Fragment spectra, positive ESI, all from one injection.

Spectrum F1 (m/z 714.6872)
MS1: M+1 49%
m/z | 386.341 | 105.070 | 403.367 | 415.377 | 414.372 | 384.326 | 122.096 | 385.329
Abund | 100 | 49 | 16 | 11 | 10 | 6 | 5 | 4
Fragments with one fitting formula: 122.096 C8H12N+, 105.070 C8H9+. Tentative formulas, best first: C46H88N3O2+ (76% of fragment height). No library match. RT = 1325 s

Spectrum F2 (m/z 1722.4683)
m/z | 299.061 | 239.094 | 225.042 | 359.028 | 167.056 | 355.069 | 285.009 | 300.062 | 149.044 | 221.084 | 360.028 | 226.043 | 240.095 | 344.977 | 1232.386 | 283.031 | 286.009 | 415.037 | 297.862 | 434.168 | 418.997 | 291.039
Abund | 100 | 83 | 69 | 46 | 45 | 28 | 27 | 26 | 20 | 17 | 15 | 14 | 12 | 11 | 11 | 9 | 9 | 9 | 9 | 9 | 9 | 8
Reads as siloxane background ion. RT = 1336 s

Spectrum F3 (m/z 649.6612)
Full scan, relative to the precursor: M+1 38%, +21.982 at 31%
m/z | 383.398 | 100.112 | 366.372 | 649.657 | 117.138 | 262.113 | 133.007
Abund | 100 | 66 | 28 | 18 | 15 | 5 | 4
Tentatively N-[6-(octadecanoylamino)hexyl]octadecanamide, CCCCCCCCCCCCCCCCCC(=O)NCCCCCCNC(=O)CCCCCCCCCCCCCCCCC or a related isomer (C42H84N2O2, [M+H]+). RT = 1338 s.
Chance of each structure for C42H84N2O2 [M+H]+: N-[6-(octadecanoylamino)hexyl]octadecanamide, CCCCCCCCCCCCCCCCCC(=O)NCCCCCCNC(=O)CCCCCCCCCCCCCCCCC 37% | something else 63%
Peak formulas, by exact mass: 649.657 precursor | 383.398 C24H51N2O+ | 366.372 C24H48NO+ | 117.138 C6H17N2+ | 100.112 C6H14N+

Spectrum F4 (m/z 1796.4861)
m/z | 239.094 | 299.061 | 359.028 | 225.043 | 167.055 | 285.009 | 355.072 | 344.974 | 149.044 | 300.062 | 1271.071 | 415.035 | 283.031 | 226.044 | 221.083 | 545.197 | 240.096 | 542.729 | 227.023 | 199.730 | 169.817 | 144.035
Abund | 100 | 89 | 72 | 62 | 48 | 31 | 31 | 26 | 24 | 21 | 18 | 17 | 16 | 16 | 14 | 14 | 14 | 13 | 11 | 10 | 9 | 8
Reads as siloxane background ion. RT = 1348 s

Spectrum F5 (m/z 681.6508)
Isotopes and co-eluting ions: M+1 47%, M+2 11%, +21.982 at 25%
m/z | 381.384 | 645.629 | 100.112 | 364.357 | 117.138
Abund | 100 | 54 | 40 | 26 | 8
Tentatively CCCCCCC(O)CCCCCCCCCCC(=O)NCCCCCCNC(=O)CCCCCCCCCCC(O)CCCCCC or a related isomer (C42H84N2O4, [M+H]+). Likely class: Fatty Acyls. RT = 1397 s.
Chance of each structure for C42H84N2O4 [M+H]+: CCCCCCC(O)CCCCCCCCCCC(=O)NCCCCCCNC(=O)CCCCCCCCCCC(O)CCCCCC 51% | something else 49%
Peak formulas, by exact mass: 645.629 C42H81N2O2+ (2 H2O lost) | 381.384 C24H49N2O+ | 364.357 C24H46NO+ | 117.138 C6H17N2+ | 100.112 C6H14N+

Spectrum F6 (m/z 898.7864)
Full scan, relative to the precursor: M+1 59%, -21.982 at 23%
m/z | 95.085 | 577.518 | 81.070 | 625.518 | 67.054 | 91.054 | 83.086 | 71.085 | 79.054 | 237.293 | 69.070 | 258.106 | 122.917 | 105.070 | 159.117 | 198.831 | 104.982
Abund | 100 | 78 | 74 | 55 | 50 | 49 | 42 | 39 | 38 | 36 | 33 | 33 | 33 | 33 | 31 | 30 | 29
Tentative composition C57H104NO6+. RT = 1402 s.
Peak formulas, by exact mass: 625.518 C41H69O4+ | 577.518 C37H69O4+ | 159.117 C12H15+ | 105.070 C8H9+ | 104.982 C2HO5+ | 95.085 C7H11+ | 91.054 C7H7+ | 83.086 C6H11+ | 81.070 C6H9+ | 79.054 C6H7+ | 71.085 C5H11+ | 69.070 C5H9+ | 67.054 C5H7+

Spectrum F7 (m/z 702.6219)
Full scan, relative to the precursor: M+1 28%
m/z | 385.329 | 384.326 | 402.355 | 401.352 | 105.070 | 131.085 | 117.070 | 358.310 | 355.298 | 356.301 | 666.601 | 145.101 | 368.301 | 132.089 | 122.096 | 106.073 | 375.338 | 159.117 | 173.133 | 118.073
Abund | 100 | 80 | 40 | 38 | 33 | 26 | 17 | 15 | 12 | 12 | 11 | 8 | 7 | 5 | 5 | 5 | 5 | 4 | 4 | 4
Losses from the precursor: 2 H2O to 666.601. Fragments with one fitting formula: 145.101 C11H13+, 131.085 C10H11+, 117.070 C9H9+, 105.070 C8H9+. No confident formula. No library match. RT = 1427 s

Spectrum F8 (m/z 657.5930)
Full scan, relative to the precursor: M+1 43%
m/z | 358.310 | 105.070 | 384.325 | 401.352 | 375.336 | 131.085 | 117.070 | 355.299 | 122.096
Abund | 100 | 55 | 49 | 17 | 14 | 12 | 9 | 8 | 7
Tentative composition C42H77N2O3+. RT = 1428 s.
Peak formulas, by exact mass: 401.352 C26H45N2O+ | 384.325 C26H42NO+ | 375.336 C24H43N2O+ | 358.310 C24H40NO+ | 355.299 C25H39O+ | 131.085 C10H11+ | 122.096 C8H12N+ | 117.070 C9H9+ | 105.070 C8H9+

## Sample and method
Species: Homo sapiens
Mass spectrometer: Thermo Q Exactive Orbitrap
Sample: genotype: wild type; time: 24 hours; strain: A549; treatment: 13C3 serine tracer; method: reversed phase C30, positive mode; material: lung cancer cells
Data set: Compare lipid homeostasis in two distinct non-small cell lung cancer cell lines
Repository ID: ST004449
